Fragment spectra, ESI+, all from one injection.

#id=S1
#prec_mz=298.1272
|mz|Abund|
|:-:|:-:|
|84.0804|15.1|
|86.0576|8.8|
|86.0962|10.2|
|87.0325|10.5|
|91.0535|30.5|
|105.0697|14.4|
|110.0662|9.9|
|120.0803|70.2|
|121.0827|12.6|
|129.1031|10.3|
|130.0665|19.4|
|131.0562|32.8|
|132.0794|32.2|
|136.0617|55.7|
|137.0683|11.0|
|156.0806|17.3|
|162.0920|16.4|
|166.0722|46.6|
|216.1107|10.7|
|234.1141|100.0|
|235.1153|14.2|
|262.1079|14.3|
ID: Ion formula C14H20NO6+; adduct and structure open. A better scan would help confirm this. Observed at 1.3 min.

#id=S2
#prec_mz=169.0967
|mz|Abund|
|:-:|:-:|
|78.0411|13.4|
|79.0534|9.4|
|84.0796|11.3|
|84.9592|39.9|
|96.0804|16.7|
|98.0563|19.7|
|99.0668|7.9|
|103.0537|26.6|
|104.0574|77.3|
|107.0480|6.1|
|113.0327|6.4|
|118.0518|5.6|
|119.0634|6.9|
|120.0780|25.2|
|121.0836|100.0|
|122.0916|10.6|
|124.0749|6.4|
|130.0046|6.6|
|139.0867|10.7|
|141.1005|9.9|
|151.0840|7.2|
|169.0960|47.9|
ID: Ion formula probably C8H13N2O2+. Observed at 1.2 min.

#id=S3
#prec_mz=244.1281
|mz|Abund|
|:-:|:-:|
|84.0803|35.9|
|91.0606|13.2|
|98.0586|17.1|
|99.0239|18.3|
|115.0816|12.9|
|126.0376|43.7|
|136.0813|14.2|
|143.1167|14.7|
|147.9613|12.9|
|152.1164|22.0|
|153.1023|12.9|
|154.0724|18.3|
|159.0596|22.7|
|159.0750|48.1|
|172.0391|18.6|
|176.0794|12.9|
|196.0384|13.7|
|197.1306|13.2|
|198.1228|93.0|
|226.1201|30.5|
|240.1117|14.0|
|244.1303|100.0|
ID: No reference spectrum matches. No formula scored well. Neutral losses: CH2O2 to 198.1228. Low-mass fragments fit 159.0750 C6H11N2O3+, 153.1023 C8H13N2O+, 84.0803 C5H10N+. Observed at 1.1 min.

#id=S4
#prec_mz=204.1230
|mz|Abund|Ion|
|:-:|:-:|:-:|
|84.0814|16.9|C5H10N+|
|86.0964|7.1|C5H12N+|
|90.0553|26.6|C3H8NO2+|
|91.0543|20.1|C7H7+|
|97.9933|9.0||
|98.0961|85.0|C6H12N+|
|98.9665|9.3||
|99.0982|6.9||
|102.0542|6.6|C4H8NO2+|
|116.0671|8.5||
|121.0624|19.5||
|130.9586|11.3||
|131.0712|8.8||
|137.0807|6.9|C5H13O4+|
|145.0955|5.8||
|158.0398|6.9||
|158.1175|100.0|C8H16NO2+|
|159.0974|6.1||
|159.1192|10.0||
|161.1350|6.6||
|172.0814|6.4||
|191.1172|6.9||
ID: Ion formula C9H18NO4+; adduct and structure open. Likely class: Carboxylic acids and derivatives. A better scan would help confirm this. Estimated probability 0.98. Observed at 1.0 min.

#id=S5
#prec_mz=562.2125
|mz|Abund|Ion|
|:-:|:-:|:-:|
|97.0307|8.2||
|120.0782|7.4||
|152.0552|10.9|C4H10NO5+|
|166.0834|11.9||
|180.1002|7.9|C10H14NO2+|
|198.0853|8.5||
|234.1105|34.8|C13H16NO3+|
|252.1187|9.2||
|262.1095|22.0||
|268.3148|7.5||
|280.1151|100.0|C14H18NO5+|
|281.1212|32.3||
|298.1302|11.1||
|323.0848|9.2||
|341.1733|8.9|C21H25O4+|
|349.1796|9.7|C23H25O3+|
|367.1765|7.9||
|395.1489|7.9|C23H23O6+|
|466.2062|7.6|C23H32NO9+|
|498.1953|7.1|C23H32NO11+|
|498.4333|7.8||
|546.2349|8.9||
ID: Ion formula probably C24H36NO14+. A better scan would help confirm this. Estimated probability 0.72. Observed at 1.3 min.

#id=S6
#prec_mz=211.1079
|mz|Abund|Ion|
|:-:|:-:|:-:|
|77.0371|4.3||
|79.0436|5.6||
|84.0442|4.6|C4H6NO+|
|86.0574|8.9||
|91.0556|20.4||
|93.0665|4.5||
|98.0590|42.8|C5H8NO+|
|103.0532|43.4|C8H7+|
|104.0544|7.8||
|105.0437|10.2|C6H5N2+|
|114.0560|22.3||
|118.9433|4.9||
|120.0715|4.5||
|121.0640|100.0|C8H9O+|
|122.0671|15.7||
|124.0714|5.7||
|130.0647|5.6|C9H8N+|
|151.0591|5.9||
|156.0829|4.5||
|164.0614|5.7||
|166.0805|5.0||
|211.1067|39.6|C10H15N2O3+ precursor|
ID: Ion formula probably C10H15N2O3+. Estimated probability 0.70. Observed at 1.2 min.

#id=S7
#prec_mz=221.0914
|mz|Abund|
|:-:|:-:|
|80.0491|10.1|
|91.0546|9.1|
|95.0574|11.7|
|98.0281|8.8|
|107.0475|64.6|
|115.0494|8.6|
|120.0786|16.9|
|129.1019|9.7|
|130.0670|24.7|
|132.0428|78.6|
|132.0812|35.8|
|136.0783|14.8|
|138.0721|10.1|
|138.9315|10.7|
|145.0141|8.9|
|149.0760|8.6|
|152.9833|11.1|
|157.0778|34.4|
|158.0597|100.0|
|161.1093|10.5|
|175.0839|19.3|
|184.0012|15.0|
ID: Ion formula C11H13N2O3+; adduct and structure open. A better scan would help confirm this. Observed at 1.2 min.

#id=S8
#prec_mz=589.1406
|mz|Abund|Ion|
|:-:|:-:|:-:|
|97.0278|44.8|C5H5O2+|
|112.0498|100.0|C4H6N3O+|
|112.0759|8.3|C6H10NO+|
|127.0832|11.5||
|129.1042|12.8||
|152.0523|17.8||
|173.1022|7.0|C6H13N4O2+|
|197.0917|11.1||
|229.0955|10.3||
|238.0559|9.1||
|243.0202|7.8||
|244.0974|11.2||
|246.1311|10.7||
|269.9498|7.4||
|270.1366|7.0||
|280.1658|10.1||
|305.7599|7.8||
|344.1817|7.9||
|494.1076|10.7||
|500.1253|7.8||
|523.2575|7.4||
|528.2215|10.3||
ID: [M+H]+ of C19H25N8O12P; a weak lead is Nc1ccn(C2OC(COP(=O)(O)OC3C(CO)OC(n4cnc5c(=O)[nH]c(N)nc54)C3O)C(O)C2O)c(=O)n1 or something close to it. Estimated probability 0.50. Observed at 1.1 min.
Ranked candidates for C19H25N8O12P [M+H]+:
  Nc1ccn(C2OC(COP(=O)(O)OC3C(CO)OC(n4cnc5c(=O)[nH]c(N)nc54)C3O)C(O)C2O)c(=O)n1, p=0.23
  Nc1ccn(C2OC(COP(=O)(O)OC3C(O)C(CO)OC3n3cnc4c(=O)[nH]c(N)nc43)C(O)C2O)c(=O)n1, p=0.16
  Nc1ccn(C2OC(CO)C(OP(=O)(O)OCC3OC(n4cnc5c(=O)[nH]c(N)nc54)C(O)C3O)C2O)c(=O)n1, p=0.12
  Nc1ccn(C2OC(COP(=O)(O)OCC3OC(n4cnc5c(=O)[nH]c(N)nc54)C(O)C3O)C(O)C2O)c(=O)n1, p=0.03
  Nc1ccn(C2OC(C(OP(=O)(O)O)C3C(CO)OC(n4cnc5c(=O)[nH]c(N)nc54)C3O)C(O)C2O)c(=O)n1, p=0.03
  something else, p=0.43

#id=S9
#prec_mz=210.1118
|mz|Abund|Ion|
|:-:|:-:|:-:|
|77.0388|9.9|C6H5+|
|79.0529|4.1|C6H7+|
|83.0397|4.6||
|84.0786|7.7||
|86.0598|9.9|C4H8NO+|
|86.0964|7.5|C5H12N+|
|91.0528|7.6|C7H7+|
|93.0691|21.9|C7H9+|
|98.0597|17.9|C5H8NO+|
|103.0542|28.2|C8H7+|
|110.0700|4.4||
|114.0557|11.1||
|114.0958|4.4||
|121.0643|100.0|C8H9O+|
|122.0703|22.1||
|164.0600|4.2||
|174.0563|4.0||
|207.9717|4.3||
ID: C11H16NO3+; most likely C11H15NO3 as [M+H]+. No structure assigned. Estimated probability 0.87. Observed at 1.2 min.

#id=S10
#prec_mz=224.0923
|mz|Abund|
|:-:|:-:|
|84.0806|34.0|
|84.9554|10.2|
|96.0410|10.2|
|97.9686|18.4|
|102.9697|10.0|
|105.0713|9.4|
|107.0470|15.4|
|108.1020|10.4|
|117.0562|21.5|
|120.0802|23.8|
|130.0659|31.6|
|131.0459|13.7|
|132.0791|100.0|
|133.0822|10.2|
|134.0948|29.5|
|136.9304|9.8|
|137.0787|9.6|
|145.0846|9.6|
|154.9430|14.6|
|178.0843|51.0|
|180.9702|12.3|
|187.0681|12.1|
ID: Ion formula probably C11H14NO4+. Observed at 1.3 min.

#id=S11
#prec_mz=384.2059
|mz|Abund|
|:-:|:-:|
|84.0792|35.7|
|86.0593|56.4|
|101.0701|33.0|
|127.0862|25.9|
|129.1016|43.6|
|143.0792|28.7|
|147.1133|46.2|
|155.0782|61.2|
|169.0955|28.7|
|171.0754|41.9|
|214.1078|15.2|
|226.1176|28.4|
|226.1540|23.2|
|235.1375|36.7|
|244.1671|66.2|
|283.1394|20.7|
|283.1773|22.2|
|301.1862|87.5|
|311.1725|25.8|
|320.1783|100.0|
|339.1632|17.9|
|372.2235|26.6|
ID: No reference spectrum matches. No formula scored well. Low-mass fragments fit 171.0754 C7H11N2O3+, 127.0862 C6H11N2O+, 101.0701 C4H9N2O+, 86.0593 C4H8NO+. Observed at 1.0 min.

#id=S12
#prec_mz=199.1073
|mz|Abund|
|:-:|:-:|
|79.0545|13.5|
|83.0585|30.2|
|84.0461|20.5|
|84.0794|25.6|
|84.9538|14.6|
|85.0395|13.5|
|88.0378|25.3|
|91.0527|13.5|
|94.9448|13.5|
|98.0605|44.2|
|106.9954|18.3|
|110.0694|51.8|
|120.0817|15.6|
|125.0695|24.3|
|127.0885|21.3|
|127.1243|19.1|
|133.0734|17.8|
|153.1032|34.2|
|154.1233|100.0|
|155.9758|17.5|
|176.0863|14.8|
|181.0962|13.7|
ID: Ion formula probably C9H15N2O3+. Some main peaks are unassigned, so the spectrum may be mixed. Observed at 1.1 min.

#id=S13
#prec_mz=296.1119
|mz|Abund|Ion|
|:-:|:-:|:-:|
|84.0812|20.1|C5H10N+|
|85.0265|13.1||
|87.0305|16.2||
|105.0692|15.2|C8H9+|
|107.0477|15.3|C7H7O+|
|119.0724|49.4|C8H9N+•|
|120.0792|64.6||
|130.0686|18.0||
|131.0549|38.7||
|132.0803|48.0|C9H10N+|
|136.0621|30.7||
|144.0791|23.3|C10H10N+|
|168.0821|12.6||
|176.1080|30.1||
|186.0918|29.3||
|204.1039|26.0||
|214.0864|14.2|C13H12NO2+|
|216.1017|24.1|C13H14NO2+|
|232.0966|21.9|C13H14NO3+|
|234.1111|100.0|C13H16NO3+|
|250.1062|89.6|C13H16NO4+|
|262.1066|33.0||
ID: C14H18NO6+; most likely C14H17NO6 as [M+H]+. No structure assigned. Likely class: Carboxylic acids and derivatives. Estimated probability 0.87. Observed at 1.3 min.
Ranked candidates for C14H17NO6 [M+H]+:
  2-[[(1R)-1-carboxy-2-phenylethyl]amino]pentanedioic acid, O=C(O)CCC(NC(Cc1ccccc1)C(=O)O)C(=O)O, p=0.19
  something else, p=0.81

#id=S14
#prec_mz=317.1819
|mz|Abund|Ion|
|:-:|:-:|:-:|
|75.0539|8.4||
|86.0964|55.5|C5H12N+|
|87.0532|6.9||
|87.0999|6.2||
|101.0733|6.3||
|110.0695|11.3||
|129.1053|10.4||
|130.0480|6.5||
|132.0821|11.1||
|135.0316|10.4|C7H5NO2+•|
|136.9194|6.8||
|142.1181|6.9||
|143.1177|100.0|C7H15N2O+|
|145.1193|6.3||
|152.0596|10.0||
|159.0195|6.2||
|180.0778|7.0||
|183.1158|8.5||
|187.0699|12.5|C7H11N2O4+|
|204.0894|6.8||
|226.1405|8.6||
|228.1294|6.5||
ID: Ion formula probably C13H25N4O5+. Estimated probability 0.53. Observed at 1.2 min.
Ranked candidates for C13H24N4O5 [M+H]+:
  Gly-Ile-Gln, CCC(C)C(NC(=O)CN)C(=O)NC(CCC(N)=O)C(=O)O, p=0.08
  CCC(C)C(NC(=O)CNC(=O)CN)C(=O)NC(C)C(=O)O, p=0.05
  Gly-Leu-Gln, CC(C)CC(NC(=O)CN)C(=O)NC(CCC(N)=O)C(=O)O, p=0.05
  something else, p=0.82

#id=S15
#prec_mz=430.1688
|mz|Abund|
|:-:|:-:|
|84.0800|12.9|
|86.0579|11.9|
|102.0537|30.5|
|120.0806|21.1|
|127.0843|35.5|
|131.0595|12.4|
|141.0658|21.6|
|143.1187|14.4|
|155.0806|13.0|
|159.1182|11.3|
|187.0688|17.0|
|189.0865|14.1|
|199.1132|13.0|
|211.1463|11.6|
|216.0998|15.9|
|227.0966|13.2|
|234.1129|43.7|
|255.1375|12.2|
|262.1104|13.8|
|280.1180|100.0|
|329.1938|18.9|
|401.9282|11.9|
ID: Ion formula C19H28NO10+; adduct and structure open. A better scan would help confirm this. Observed at 1.3 min.

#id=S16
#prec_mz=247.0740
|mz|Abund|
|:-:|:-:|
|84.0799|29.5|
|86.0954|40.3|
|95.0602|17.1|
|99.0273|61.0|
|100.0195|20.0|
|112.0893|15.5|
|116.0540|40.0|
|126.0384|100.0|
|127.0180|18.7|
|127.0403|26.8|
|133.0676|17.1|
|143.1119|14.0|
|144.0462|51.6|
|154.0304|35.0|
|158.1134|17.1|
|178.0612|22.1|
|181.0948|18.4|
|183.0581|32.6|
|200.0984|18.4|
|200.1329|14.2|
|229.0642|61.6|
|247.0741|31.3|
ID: Ion formula probably C9H15N2O4S+. A better scan would help confirm this. Observed at 1.1 min.

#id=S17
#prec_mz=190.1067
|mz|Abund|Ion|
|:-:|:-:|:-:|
|79.0543|4.4|C6H7+|
|80.9459|6.8||
|84.0439|100.0|C4H6NO+|
|85.0480|12.0||
|102.0558|6.7||
|103.0511|6.6||
|106.0654|4.4|C7H8N+|
|112.0173|4.6||
|121.9645|4.4||
|130.0493|17.1|C5H8NO3+|
|135.0931|5.2||
ID: Ion formula C8H16NO4+; adduct and structure open. Likely class: Carboxylic acids and derivatives. A better scan would help confirm this. Estimated probability 0.98. Observed at 1.2 min.

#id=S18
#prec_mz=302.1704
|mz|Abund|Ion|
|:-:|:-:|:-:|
|84.0796|7.2|C5H10N+|
|85.0394|5.4|C3H5N2O+|
|86.0598|51.5|C4H8NO+|
|86.0959|21.0|C5H12N+|
|87.0634|5.6||
|98.0608|8.6||
|108.0397|5.1||
|114.0555|6.4||
|129.1028|5.3||
|139.0950|5.2||
|143.0809|5.3|C6H11N2O2+|
|143.1168|11.3|C7H15N2O+|
|152.0695|7.3|C8H10NO2+|
|156.0786|4.4||
|167.1246|5.3||
|189.0854|100.0|C7H13N2O4+|
|213.1009|6.0|C13H13N2O+|
|214.0724|5.1||
|236.0681|4.0||
|241.1526|4.9|C12H21N2O3+|
ID: C13H24N3O5+; most likely C13H23N3O5 as [M+H]+. No structure assigned. Estimated probability 0.84. Observed at 1.0 min.
Ranked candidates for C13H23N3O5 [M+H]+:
  CCC(C)C(N)C(=O)N1CC(O)CC1C(=O)NCC(=O)O (in silico), p=0.09
  CC(C)CC(N)C(=O)NCC(=O)N1CC(O)CC1C(=O)O (in silico), p=0.04
  something else, p=0.87

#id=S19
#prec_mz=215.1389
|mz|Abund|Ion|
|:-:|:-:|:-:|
|84.0807|26.2|C5H10N+|
|85.0389|16.8|C3H5N2O+|
|99.0920|41.9|C5H11N2+|
|108.0767|12.5||
|116.0698|91.9|C5H10NO2+|
|121.0777|9.1||
|125.0693|100.0||
|126.0914|15.1|C7H12NO+|
|127.0863|24.5|C6H11N2O+|
|128.9491|9.2||
|136.0714|10.8||
|138.1035|19.3||
|144.1385|12.1|C8H18NO+|
|152.1062|9.4|C9H14NO+|
|153.0671|31.3||
|155.0797|23.0||
|168.0106|19.3||
|170.1021|9.4||
|175.0390|10.4||
|180.9907|9.2||
|195.0753|9.2||
|201.0943|9.8||
ID: Ion formula probably C10H19N2O3+. Estimated probability 0.54. Observed at 1.0 min.

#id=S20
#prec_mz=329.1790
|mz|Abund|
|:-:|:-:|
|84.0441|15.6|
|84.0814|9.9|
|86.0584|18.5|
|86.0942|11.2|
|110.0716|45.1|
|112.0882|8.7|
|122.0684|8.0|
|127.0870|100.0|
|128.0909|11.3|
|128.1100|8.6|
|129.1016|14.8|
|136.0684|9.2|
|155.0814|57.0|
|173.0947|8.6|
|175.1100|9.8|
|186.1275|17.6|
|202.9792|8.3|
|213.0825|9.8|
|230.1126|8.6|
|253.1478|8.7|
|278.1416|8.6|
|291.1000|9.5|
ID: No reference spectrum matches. No formula scored well. Low-mass fragments fit 84.0441 C4H6NO+. Observed at 1.1 min.

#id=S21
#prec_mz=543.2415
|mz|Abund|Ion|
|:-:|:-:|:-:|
|84.0435|10.3|C4H6NO+|
|86.0592|22.9|C4H8NO+|
|129.0988|12.0||
|143.0813|18.4|C6H11N2O2+|
|152.0562|7.5|C5H6N5O+|
|155.0822|22.0||
|159.0761|10.1|C6H11N2O3+|
|171.0748|17.8|C7H11N2O3+|
|187.0715|13.5||
|187.1067|100.0|C8H15N2O3+|
|189.0800|8.1||
|234.1450|8.5||
|244.1271|33.6|C10H18N3O4+|
|266.9157|6.8||
|268.1282|10.9|C12H18N3O4+|
|300.1189|9.3||
|339.1676|6.6|C20H23N2O3+|
|351.1637|8.7||
|357.1776|49.8||
|358.1748|8.4|C19H24N3O4+|
|373.1754|15.6|C20H25N2O5+|
|415.1732|6.6||
ID: C22H35N6O10+; most likely C22H34N6O10 as [M+H]+. No structure assigned. A better scan would help confirm this. Estimated probability 0.85. Observed at 1.0 min.

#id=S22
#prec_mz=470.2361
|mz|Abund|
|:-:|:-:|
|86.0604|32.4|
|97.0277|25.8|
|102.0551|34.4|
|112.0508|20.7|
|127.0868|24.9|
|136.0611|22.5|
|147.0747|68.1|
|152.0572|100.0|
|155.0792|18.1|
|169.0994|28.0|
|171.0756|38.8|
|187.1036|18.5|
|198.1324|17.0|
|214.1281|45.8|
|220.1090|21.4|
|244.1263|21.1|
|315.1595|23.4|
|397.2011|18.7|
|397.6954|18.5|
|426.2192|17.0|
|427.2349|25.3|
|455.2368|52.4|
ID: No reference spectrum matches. No formula scored well. Low-mass fragments fit 171.0756 C7H11N2O3+, 127.0868 C6H11N2O+, 102.0551 C4H8NO2+, 86.0604 C4H8NO+. Observed at 1.3 min.

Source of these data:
Species: Cutibacterium acnes
Instrument: maXis
Material: bacterial culture
Time: 72 h anaerobic incubation
Strain: Propionibacterium acnes HL110PA1
Medium: fecal culture medium with bile salts
Method: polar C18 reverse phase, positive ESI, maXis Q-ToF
Extract: methanol
Project: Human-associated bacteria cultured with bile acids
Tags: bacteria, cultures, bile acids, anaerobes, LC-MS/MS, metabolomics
